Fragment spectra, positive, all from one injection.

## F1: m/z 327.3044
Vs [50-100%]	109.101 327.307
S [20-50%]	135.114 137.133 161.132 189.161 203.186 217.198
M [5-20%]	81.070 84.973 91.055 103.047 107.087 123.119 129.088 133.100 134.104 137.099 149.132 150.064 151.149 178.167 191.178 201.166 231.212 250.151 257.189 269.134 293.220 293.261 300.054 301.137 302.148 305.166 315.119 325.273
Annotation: Ion formula probably C24H39+. Much of the strong signal is not assigned to this ion. Retention 6.2 min.

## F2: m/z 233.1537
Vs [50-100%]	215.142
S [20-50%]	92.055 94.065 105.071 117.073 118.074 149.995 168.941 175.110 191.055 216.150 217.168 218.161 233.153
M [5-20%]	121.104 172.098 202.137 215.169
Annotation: Ion formula probably C15H21O2+. Much of the strong signal is not assigned to this ion. Retention 6.0 min.

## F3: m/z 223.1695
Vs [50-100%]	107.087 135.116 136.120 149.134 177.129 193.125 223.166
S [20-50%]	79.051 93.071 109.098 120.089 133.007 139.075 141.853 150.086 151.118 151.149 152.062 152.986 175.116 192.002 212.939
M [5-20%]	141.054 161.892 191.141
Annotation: Low-mass fragments fit 151.149 C11H19+, 93.071 C7H9+. Retention 5.8 min.

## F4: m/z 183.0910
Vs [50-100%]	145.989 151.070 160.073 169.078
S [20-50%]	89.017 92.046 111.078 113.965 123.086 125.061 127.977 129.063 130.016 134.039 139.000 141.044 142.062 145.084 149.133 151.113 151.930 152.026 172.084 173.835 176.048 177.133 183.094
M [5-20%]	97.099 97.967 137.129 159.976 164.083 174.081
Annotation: Mass differences fit C3H6 to 141.044. Retention 6.2 min.

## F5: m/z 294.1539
Vs [50-100%]	157.049 [C7H9O4+] 203.092 [C9H15O5+]
S [20-50%]	115.039 [C5H7O3+] 277.128 [C12H21O7+]
M [5-20%]	98.972 105.018 [C3H5O4+] 129.016 133.050 [C5H9O4+] 133.085 [C6H13O3+] 135.072 139.000 147.117 [C11H15+] 159.054 167.035 186.138 195.022 198.068 204.095 217.067 219.181 231.087 [C10H15O6+] 246.192 253.118 256.008 257.173 264.138 273.157 278.128 281.140
W [0-5%]	221.101 [C9H17O6+] 294.157 [C12H24NO7+ precursor]
Annotation: [M+NH4]+ of C12H20O7; best candidate, uncertain: Triethyl citrate, CCOC(=O)CC(O)(CC(=O)OCC)C(=O)OCC. A better scan would help confirm this. Retention 6.3 min.
Structure candidates for C12H20O7 [M+NH4]+, most likely first: Triethyl citrate, CCOC(=O)CC(O)(CC(=O)OCC)C(=O)OCC: 0.52 | triethyl 1-hydroxypropane-1,2,3-tricarboxylate, CCOC(=O)CC(C(=O)OCC)C(O)C(=O)OCC: 0.03 | something else: 0.45

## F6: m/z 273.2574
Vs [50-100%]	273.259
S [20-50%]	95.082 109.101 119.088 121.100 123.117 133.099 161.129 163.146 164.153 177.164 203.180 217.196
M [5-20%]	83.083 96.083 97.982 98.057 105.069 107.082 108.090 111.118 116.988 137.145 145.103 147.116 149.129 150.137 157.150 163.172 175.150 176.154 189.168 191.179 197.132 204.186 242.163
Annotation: Composition C20H33+; not identified further. Retention 6.2 min.

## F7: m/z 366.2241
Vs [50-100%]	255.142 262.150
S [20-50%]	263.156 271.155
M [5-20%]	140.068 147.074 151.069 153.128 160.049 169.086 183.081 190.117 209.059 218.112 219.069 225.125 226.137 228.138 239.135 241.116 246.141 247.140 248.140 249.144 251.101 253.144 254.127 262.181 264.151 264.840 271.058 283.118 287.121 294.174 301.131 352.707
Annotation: Ion formula probably C18H33NNaO5+. Another ion of the same compound would help confirm this. Much of the strong signal is not assigned to this ion. Retention 5.8 min.

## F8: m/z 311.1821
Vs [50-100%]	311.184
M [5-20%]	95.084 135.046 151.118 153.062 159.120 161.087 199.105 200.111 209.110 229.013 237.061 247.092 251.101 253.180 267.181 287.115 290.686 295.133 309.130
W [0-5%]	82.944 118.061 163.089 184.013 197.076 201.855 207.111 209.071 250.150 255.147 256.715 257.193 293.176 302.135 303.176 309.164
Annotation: Composition C12H27N2O7+; not identified further. Another ion of the same compound would help confirm this. Retention 5.8 min.

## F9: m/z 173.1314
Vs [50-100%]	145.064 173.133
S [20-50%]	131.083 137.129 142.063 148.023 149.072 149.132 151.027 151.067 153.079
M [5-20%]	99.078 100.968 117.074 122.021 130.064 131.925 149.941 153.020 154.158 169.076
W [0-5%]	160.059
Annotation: Ion formula probably C13H17+. A better scan would help confirm this. Much of the strong signal is not assigned to this ion. Retention 6.1 min.

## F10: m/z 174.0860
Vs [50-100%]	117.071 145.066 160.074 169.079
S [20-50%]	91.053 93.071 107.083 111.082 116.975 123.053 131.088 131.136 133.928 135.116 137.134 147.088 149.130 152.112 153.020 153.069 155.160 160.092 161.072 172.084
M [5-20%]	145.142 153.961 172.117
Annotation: Unassigned. Retention 5.8 min.

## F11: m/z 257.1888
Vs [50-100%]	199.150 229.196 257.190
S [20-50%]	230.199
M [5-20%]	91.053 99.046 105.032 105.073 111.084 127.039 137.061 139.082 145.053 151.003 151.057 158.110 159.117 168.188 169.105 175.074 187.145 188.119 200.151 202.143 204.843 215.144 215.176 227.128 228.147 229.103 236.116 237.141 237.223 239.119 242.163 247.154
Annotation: Ion formula probably C18H25O+. A better scan would help confirm this. Retention 5.9 min.

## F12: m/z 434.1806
Vs [50-100%]	135.044 [C8H7O2+]
S [20-50%]	175.076 [C11H11O2+]
M [5-20%]	95.086 [C7H11+] 103.055 [C8H7+] 105.034 [C7H5O+] 119.048 [C8H7O+] 136.051 136.120 137.129 145.063 149.081 [C6H13O4+] 150.055 [C8H8NO2+] 151.036 161.129 164.078 175.154 176.078 179.071 [C10H11O3+] 180.078 190.092 191.068 191.090 [C8H15O5+] 192.077 210.088 219.054 220.082 [C8H14NO6+] 242.107 249.189 259.109 286.145 [C17H20NO3+] 291.175 [C21H23O+] 299.108 [C21H15O2+] 307.194 319.094 [C20H15O4+] 327.066 391.206
Annotation: Ion formula probably C22H28NO8+. Retention 6.0 min.

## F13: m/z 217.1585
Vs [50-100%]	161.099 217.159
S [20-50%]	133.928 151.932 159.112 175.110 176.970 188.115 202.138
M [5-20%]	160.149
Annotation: Ion formula probably C15H21O+. Another ion of the same compound would help confirm this. Retention 6.1 min.

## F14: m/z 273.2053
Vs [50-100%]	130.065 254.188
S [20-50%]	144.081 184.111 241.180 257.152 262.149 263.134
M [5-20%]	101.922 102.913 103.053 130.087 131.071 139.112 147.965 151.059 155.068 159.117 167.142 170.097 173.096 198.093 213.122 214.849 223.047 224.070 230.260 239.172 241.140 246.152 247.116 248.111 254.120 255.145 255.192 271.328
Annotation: Ion formula probably C15H29O4+. A better scan would help confirm this. Much of the strong signal is not assigned to this ion. Retention 5.7 min.

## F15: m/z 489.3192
Vs [50-100%]	263.162
S [20-50%]	249.149 [C15H21O3+] 250.146 255.140 [C17H19O2+] 261.185 [C17H25O2+]
M [5-20%]	109.101 [C8H13+] 145.106 175.076 [C11H11O2+] 186.141 189.107 202.084 239.135 243.064 245.874 247.113 249.184 251.064 261.140 262.132 263.125 263.191 264.153 264.204 265.140 [C13H22NaO4+] 274.131 274.167 276.152 281.207 [C15H30NaO3+] 288.204 300.120 361.131 367.239 371.227 373.752 379.253 430.951
Annotation: Ion C27H46NaO6+, likely [M+Na]+ of C27H46O6; structure open. Another ion of the same compound would help confirm this. Retention 5.8 min.

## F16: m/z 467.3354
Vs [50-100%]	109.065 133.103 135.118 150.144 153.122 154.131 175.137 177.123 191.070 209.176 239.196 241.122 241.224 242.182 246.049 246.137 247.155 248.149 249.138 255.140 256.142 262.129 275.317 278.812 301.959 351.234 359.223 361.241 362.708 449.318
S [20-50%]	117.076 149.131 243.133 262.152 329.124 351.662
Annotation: Composition C27H47O6+; not identified further. A better scan would help confirm this. Much of the strong signal is not assigned to this ion. Retention 5.8 min.

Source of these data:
Source given for the study: Homo sapiens
Mass spectrometer: maXis
Study design: Personal beauty products brought in by volunteers were analysed by LC-MS/MS to catalogue ingredients that later appear on skin. The products were sampled before the study (T0) and when volunteers returned to their normal routine (weeks 7-9). Each run is one product from one volunteer.
Material: personal beauty product
Method: UPLC-Q-TOF maXis positive mode
Dataset: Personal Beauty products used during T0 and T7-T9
